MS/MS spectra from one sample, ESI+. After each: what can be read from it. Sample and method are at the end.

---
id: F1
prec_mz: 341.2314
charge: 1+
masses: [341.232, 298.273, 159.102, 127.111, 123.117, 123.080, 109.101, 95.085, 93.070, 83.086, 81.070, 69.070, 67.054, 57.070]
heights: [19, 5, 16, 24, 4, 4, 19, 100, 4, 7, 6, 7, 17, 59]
ann: ["C19H33O5+ (precursor)", null, "C8H15O3+", "C8H15O+", "C9H15+", "C8H11O+", "C8H13+", "C7H11+", null, "C6H11+", "C6H9+", "C5H9+", "C5H7+", "C4H9+"]
Annotation: Best ion formula, uncertain: C19H33O5+. Estimated probability 0.51. tR 434 s.

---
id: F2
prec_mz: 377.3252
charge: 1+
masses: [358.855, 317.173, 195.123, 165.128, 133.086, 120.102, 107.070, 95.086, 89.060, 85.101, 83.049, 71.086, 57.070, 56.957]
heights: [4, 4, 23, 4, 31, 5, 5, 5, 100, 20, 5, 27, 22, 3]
ann: [null, null, "C8H19O5+", null, null, null, "C4H11O3+", "C7H11+", null, "C6H13+", "C5H7O+", "C5H11+", "C4H9+", null]
Annotation: [M+H]+ of C21H44O5; a weak lead is 2-[2-[2-(2-tridecoxyethoxy)ethoxy]ethoxy]ethanol, CCCCCCCCCCCCCOCCOCCOCCOCCO or something close to it. Class: Organooxygen compounds. Estimated probability 0.57. tR 452 s.
Ranked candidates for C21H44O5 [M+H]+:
  2-[2-[2-(2-tridecoxyethoxy)ethoxy]ethoxy]ethanol, CCCCCCCCCCCCCOCCOCCOCCOCCO, p=0.57
  none of these, p=0.43

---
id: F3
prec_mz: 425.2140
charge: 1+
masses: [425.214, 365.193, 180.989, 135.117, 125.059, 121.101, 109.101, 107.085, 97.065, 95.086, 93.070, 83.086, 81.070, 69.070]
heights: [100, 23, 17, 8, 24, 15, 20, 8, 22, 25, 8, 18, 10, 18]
ann: ["C20H34NaO8+ (precursor)", "C18H30NaO6+", null, "C10H15+", "C7H9O2+", "C9H13+", "C8H13+", "C8H11+", "C6H9O+", "C7H11+", "C7H9+", "C6H11+", "C6H9+", "C5H9+"]
Annotation: Ion C20H34NaO8+, likely [M+Na]+ of C20H34O8; structure open. Estimated probability 0.86. tR 442 s.

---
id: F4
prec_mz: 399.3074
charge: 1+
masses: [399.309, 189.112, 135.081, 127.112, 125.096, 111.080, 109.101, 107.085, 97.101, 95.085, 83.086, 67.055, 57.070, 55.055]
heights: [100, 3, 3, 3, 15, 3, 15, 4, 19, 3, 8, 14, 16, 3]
ann: ["C21H44NaO5+ (precursor)", "C9H17O4+", "C9H11O+", "C8H15O+", "C8H13O+", "C7H11O+", "C8H13+", "C8H11+", "C7H13+", "C7H11+", "C6H11+", "C5H7+", "C4H9+", "C4H7+"]
Annotation: Ion C21H44NaO5+, likely [M+Na]+ of C21H44O5; structure open. Class: Organooxygen compounds. This ion alone may not settle the call. Estimated probability 0.88. tR 426 s.

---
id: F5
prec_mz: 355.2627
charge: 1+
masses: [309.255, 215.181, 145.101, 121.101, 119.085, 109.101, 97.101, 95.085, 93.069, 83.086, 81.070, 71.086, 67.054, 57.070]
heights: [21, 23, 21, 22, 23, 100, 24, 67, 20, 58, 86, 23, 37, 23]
ann: [null, null, "C11H13+", "C9H13+", "C9H11+", "C8H13+", "C7H13+", "C7H11+", "C7H9+", "C6H11+", "C6H9+", "C5H11+", "C5H7+", "C4H9+"]
Annotation: Best ion formula, uncertain: C24H35O2+. Estimated probability 0.82. tR 426 s.

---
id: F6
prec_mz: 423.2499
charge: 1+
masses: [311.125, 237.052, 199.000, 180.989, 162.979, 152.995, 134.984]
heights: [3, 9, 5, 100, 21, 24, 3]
ann: [null, "C8H14O6P+", "C4H8O7P+", "C4H6O6P+", "C4H4O5P+", "C3H6O5P+", null]
Annotation: Tentatively dibutyl 2-dibutoxyphosphorylbutanedioate, CCCCOC(=O)CC(C(=O)OCCCC)P(=O)(OCCCC)OCCCC (C20H39O7P, [M+H]+). Class: Organic phosphonic acids and derivatives. Estimated probability 0.63. tR 436 s.
Ranked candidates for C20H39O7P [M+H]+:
  dibutyl 2-dibutoxyphosphorylbutanedioate, CCCCOC(=O)CC(C(=O)OCCCC)P(=O)(OCCCC)OCCCC, p=0.63
  none of these, p=0.37

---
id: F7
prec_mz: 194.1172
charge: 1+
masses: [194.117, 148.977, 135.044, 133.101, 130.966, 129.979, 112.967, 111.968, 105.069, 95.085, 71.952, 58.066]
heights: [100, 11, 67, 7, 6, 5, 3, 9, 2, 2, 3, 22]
ann: ["C11H16NO2+ (precursor)", null, "C8H7O2+", "C10H13+", null, null, null, null, null, null, null, "C3H8N+"]
Annotation: Ion C11H16NO2+, likely [M]+ of C11H16NO2; structure open. Estimated probability 0.73. tR 456 s.
Ranked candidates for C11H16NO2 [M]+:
  (4-carboxyphenyl)methyl-trimethylazanium, C[N+](C)(C)Cc1ccc(C(=O)O)cc1, p=0.53
  none of these, p=0.47

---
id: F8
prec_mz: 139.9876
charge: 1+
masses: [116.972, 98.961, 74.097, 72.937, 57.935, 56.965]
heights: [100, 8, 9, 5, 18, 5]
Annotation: Reads as inorganic or metal-containing ion. Estimated probability 0.80. tR 454 s.

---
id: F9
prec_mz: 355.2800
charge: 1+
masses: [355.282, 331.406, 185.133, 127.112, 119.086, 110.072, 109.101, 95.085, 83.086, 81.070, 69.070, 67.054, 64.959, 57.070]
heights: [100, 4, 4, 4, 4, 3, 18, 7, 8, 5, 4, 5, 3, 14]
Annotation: Small ions: 127.112 C8H15O+, 119.086 C9H11+, 109.101 C8H13+, 95.085 C7H11+, 83.086 C6H11+, 81.070 C6H9+, 69.070 C5H9+, 67.054 C5H7+, 57.070 C4H9+. Formula: undetermined. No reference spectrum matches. tR 438 s.

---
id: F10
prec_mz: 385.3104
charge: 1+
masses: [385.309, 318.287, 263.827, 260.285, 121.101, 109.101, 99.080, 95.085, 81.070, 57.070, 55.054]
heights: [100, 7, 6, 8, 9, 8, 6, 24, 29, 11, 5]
ann: ["C26H41O2+ (precursor)", null, null, null, "C9H13+", "C8H13+", "C6H11O+", "C7H11+", "C6H9+", "C4H9+", "C4H7+"]
Annotation: Best ion formula, uncertain: C26H41O2+. This scan alone may not settle the call. Estimated probability 0.77. tR 456 s.

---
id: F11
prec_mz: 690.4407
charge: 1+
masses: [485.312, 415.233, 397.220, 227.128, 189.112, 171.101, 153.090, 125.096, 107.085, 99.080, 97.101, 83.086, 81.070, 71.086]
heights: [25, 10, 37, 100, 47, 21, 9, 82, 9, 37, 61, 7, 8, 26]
ann: ["C26H45O8+", "C21H35O8+", "C21H33O7+", "C12H19O4+", "C9H17O4+", "C9H15O3+", "C9H13O2+", "C8H13O+", "C8H11+", "C6H11O+", "C7H13+", "C6H11+", "C6H9+", "C5H11+"]
Annotation: Best ion formula, uncertain: C35H64NO12+. Estimated probability 0.68. tR 432 s.

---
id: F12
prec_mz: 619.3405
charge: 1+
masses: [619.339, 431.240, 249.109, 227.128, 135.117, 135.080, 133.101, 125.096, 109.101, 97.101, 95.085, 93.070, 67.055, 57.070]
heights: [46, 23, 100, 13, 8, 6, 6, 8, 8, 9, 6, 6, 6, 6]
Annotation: Small ions: 135.117 C10H15+, 135.080 C9H11O+, 133.101 C10H13+, 125.096 C8H13O+, 109.101 C8H13+, 97.101 C7H13+, 95.085 C7H11+, 93.070 C7H9+, 67.055 C5H7+, 57.070 C4H9+. Formula: undetermined. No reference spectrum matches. tR 433 s.

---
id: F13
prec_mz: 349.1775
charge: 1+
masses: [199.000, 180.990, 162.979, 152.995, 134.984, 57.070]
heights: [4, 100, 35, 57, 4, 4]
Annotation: Tentative formulas, best first: C16H30O6P+ 0.35. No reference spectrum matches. tR 437 s.

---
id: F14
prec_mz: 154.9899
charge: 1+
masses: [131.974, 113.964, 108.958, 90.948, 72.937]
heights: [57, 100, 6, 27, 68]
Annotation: Reads as inorganic or metal-containing ion. Estimated probability 0.80. tR 450 s.

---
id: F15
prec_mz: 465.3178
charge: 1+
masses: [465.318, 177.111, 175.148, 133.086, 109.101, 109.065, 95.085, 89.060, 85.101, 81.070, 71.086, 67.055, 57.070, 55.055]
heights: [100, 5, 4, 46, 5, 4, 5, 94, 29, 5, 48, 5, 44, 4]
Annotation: Small ions: 133.086 C6H13O3+, 109.101 C8H13+, 95.085 C7H11+, 89.060 C4H9O2+, 85.101 C6H13+, 81.070 C6H9+, 71.086 C5H11+, 67.055 C5H7+, 57.070 C4H9+. Tentative formulas, best first: C25H46NaO6+ 0.18. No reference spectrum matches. tR 429 s.

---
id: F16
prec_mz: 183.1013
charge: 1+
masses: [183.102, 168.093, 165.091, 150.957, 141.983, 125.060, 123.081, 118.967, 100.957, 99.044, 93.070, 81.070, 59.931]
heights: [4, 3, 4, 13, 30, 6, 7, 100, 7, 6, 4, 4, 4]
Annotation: Composition C10H15O3+; not identified further. Much of the strong signal is not assigned to this ion. tR 450 s.

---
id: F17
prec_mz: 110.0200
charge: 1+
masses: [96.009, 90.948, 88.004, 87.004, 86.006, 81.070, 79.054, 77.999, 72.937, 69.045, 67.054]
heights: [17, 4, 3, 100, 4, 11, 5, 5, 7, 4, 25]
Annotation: Formula: undetermined. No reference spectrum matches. tR 454 s.

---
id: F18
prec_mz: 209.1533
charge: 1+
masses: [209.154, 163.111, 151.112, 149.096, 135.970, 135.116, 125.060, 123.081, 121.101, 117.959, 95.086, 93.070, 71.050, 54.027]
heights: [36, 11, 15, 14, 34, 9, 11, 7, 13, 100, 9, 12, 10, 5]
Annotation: Ion C13H21O2+, likely [M+H]+ of C13H20O2; structure open. tR 463 s.

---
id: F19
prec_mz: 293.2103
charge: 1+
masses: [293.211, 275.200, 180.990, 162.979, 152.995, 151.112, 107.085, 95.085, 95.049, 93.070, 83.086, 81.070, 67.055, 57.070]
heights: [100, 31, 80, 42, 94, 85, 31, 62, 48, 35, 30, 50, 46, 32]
ann: ["C18H29O3+ (precursor)", "C18H27O2+", null, null, null, "C10H15O+", "C8H11+", "C7H11+", "C6H7O+", "C7H9+", "C6H11+", "C6H9+", "C5H7+", "C4H9+"]
Annotation: Composition C18H29O3+; not identified further. Estimated probability 1.00. tR 435 s.

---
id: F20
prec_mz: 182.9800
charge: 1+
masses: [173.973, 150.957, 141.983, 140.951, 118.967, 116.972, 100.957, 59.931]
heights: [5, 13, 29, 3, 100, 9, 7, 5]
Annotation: Reads as inorganic or metal-containing ion. Estimated probability 0.80. tR 464 s.

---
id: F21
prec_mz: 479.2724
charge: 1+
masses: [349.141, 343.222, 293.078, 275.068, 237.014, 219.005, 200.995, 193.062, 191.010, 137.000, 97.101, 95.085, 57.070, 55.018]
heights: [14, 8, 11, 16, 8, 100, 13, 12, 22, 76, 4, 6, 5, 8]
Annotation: Small ions: 95.085 C7H11+, 55.018 C3H3O+. Formula: undetermined. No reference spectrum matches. tR 431 s.

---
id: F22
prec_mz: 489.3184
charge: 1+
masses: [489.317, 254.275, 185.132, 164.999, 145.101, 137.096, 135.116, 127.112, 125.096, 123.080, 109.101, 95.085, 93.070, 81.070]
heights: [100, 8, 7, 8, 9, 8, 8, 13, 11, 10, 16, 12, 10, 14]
ann: ["C24H50KO7+ (precursor)", null, "C14H17+", null, "C11H13+", "C9H13O+", "C10H15+", "C8H15O+", "C8H13O+", "C8H11O+", "C8H13+", "C7H11+", "C7H9+", "C6H9+"]
Annotation: Best ion formula, uncertain: C24H50KO7+. This ion alone may not settle the call. Estimated probability 0.53. tR 427 s.

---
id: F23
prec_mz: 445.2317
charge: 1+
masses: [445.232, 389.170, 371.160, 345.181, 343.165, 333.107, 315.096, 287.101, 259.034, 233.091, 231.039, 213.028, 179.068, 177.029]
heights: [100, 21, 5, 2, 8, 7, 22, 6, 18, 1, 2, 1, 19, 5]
ann: ["C20H39NaO7P+ (precursor)", "C16H31NaO7P+", "C16H29NaO6P+", null, "C15H29NaO5P+", "C12H23NaO7P+", "C12H21NaO6P+", "C11H21NaO5P+", "C8H13NaO6P+", "C8H19NaO4P+", "C7H13NaO5P+", "C7H11NaO4P+", "C8H12NaO3+", "C4H11NaO4P+"]
Annotation: Tentatively dibutyl 2-dibutoxyphosphorylbutanedioate, CCCCOC(=O)CC(C(=O)OCCCC)P(=O)(OCCCC)OCCCC (C20H39O7P, [M+Na]+). Estimated probability 0.54. tR 436 s.
Ranked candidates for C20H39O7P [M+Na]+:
  dibutyl 2-dibutoxyphosphorylbutanedioate, CCCCOC(=O)CC(C(=O)OCCCC)P(=O)(OCCCC)OCCCC, p=0.54
  CC(C)COC(=O)CC(C(=O)OCC(C)C)P(=O)(OCC(C)C)OCC(C)C (in silico), p=0.06
  none of these, p=0.40

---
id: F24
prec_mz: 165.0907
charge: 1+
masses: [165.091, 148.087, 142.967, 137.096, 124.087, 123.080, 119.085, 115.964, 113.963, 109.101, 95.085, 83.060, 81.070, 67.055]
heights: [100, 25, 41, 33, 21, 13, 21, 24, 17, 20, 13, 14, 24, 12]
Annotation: Composition C10H13O2+; not identified further. tR 425 s.

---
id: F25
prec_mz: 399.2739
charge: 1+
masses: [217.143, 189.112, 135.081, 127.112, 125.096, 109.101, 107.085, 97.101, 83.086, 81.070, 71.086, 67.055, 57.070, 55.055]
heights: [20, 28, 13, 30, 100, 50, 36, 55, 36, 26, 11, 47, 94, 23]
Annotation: Tentative formulas, best first: C22H39O6+ 0.87. Top candidate: [M+H]+ of C22H38O6. If C22H39O6+: peaks explained: 217.143 C11H21O4+, 189.112 C9H17O4+, 135.081 C9H11O+, 127.112 C8H15O+, 125.096 C8H13O+, 109.101 C8H13+, 107.085 C8H11+, 97.101 C7H13+, 83.086 C6H11+, 81.070 C6H9+, 71.086 C5H11+, 67.055 C5H7+, 57.070 C4H9+, 55.055 C4H7+. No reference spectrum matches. tR 425 s.

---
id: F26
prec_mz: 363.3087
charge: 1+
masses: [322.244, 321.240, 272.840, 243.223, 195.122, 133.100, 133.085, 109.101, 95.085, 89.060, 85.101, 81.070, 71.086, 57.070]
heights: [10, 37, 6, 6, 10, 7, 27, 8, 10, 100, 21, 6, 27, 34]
ann: [null, null, null, null, "C8H19O5+", "C10H13+", null, "C8H13+", "C7H11+", null, "C6H13+", "C6H9+", "C5H11+", "C4H9+"]
Annotation: Likely 3,6,9,12-Tetraoxatetracosan-1-ol, CCCCCCCCCCCCOCCOCCOCCOCCO or a close isomer (C20H42O5, [M+H]+). Class: Organooxygen compounds. Estimated probability 0.86. tR 428 s.
Ranked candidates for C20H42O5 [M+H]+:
  3,6,9,12-Tetraoxatetracosan-1-ol, CCCCCCCCCCCCOCCOCCOCCOCCO, p=0.86
  none of these, p=0.14

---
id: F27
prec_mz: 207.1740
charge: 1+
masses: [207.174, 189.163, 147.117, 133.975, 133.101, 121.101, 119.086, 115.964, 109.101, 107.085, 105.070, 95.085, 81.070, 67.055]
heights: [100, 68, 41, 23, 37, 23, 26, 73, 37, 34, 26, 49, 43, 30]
ann: ["C14H23O+ (precursor)", "C14H21+", "C11H15+", null, "C10H13+", "C9H13+", "C9H11+", null, "C8H13+", "C8H11+", "C8H9+", "C7H11+", "C6H9+", "C5H7+"]
Annotation: Composition C14H23O+; not identified further. Estimated probability 1.00. tR 430 s.

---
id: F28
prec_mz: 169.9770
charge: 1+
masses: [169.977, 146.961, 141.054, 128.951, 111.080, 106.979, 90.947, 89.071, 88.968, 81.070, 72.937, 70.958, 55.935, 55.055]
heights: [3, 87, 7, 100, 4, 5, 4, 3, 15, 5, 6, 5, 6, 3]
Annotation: Reads as inorganic or metal-containing ion. Estimated probability 0.80. tR 455 s.

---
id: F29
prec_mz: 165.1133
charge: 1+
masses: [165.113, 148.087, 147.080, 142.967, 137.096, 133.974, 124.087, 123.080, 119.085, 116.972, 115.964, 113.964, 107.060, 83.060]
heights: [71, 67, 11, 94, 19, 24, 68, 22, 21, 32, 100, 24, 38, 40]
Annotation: Best ion formula, uncertain: C8H13N4+. tR 465 s.

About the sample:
Species: Homo sapiens
Acquired on: Q Exactive
Material: stool
Time: visit 1
Method: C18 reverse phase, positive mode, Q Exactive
Treatment: sleep restriction/sleep loss
Extract: ethanol-water (9:1)
Title: ONR Primary - Stool
